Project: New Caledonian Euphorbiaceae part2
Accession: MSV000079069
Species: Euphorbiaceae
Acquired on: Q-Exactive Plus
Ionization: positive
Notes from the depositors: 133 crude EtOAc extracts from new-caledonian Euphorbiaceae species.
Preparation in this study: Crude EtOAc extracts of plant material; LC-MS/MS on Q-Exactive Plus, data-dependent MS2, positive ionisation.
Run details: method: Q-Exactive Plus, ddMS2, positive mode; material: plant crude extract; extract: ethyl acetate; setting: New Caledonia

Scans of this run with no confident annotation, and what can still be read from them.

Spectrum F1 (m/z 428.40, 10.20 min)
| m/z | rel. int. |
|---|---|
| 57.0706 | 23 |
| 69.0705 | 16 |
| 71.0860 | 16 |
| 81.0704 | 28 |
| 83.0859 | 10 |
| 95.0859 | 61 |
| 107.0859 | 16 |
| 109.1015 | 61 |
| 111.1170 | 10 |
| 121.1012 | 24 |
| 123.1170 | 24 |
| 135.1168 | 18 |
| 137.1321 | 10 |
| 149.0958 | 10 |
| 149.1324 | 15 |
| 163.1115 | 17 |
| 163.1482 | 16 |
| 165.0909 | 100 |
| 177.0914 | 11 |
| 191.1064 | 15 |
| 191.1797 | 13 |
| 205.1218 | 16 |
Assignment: Low-mass fragments fit 163.1482 C12H19+, 149.1324 C11H17+, 137.1321 C10H17+, 123.1170 C9H15+, 111.1170 C8H15+, 109.1015 C8H13+, 107.0859 C8H11+, 95.0859 C7H11+, 83.0859 C6H11+, 81.0704 C6H9+, 71.0860 C5H11+, 69.0705 C5H9+. No confident formula. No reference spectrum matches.

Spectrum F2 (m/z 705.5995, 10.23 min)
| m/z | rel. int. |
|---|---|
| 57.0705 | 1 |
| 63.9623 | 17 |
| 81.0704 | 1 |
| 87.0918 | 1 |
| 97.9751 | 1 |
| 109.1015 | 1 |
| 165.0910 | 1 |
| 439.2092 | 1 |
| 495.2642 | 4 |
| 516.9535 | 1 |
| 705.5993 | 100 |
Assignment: Low-mass fragments fit 109.1015 C8H13+, 87.0918 C4H11N2+, 81.0704 C6H9+, 57.0705 C4H9+. No confident formula. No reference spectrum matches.

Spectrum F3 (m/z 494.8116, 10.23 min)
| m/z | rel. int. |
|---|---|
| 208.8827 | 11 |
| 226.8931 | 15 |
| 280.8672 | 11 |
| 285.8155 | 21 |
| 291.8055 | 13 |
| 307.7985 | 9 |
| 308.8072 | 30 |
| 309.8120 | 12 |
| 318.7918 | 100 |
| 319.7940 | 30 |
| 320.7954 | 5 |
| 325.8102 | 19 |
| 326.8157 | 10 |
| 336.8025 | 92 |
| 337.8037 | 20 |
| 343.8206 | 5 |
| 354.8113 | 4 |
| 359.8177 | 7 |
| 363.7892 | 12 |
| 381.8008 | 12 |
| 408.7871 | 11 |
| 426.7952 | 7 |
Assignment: Reads as inorganic or metal-containing ion. Confidence 0.80.
